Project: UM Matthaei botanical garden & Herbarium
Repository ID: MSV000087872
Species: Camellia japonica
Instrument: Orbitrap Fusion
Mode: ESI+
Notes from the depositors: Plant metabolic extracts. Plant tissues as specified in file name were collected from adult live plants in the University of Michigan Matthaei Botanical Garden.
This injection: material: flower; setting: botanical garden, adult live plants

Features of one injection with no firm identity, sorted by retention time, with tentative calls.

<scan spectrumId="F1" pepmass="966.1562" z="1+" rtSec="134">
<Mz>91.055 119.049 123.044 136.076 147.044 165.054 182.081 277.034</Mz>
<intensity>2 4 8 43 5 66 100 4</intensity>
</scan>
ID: Small ions: 136.076 C8H10NO+, 123.044 C7H7O2+. Commonly read as 136.076 (tyrosine immonium), though other structures fit.

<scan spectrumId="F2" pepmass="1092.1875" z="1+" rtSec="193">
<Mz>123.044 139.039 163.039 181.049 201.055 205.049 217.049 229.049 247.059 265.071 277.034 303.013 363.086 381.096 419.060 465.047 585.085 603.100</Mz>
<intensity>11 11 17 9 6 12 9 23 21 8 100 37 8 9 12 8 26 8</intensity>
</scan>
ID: Likely formula C49H38O28 ([M+NH4]+, ion C49H42NO28+).

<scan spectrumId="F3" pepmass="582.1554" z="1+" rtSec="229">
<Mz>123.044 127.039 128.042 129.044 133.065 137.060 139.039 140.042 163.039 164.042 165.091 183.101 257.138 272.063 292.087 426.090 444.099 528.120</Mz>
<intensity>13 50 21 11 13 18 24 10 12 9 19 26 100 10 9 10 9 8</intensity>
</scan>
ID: Small ions: 139.039 C7H7O3+, 127.039 C6H7O3+, 123.044 C7H7O2+. Candidate ion formulas, none certain: C20H34NNaO15P+, score 0.37.
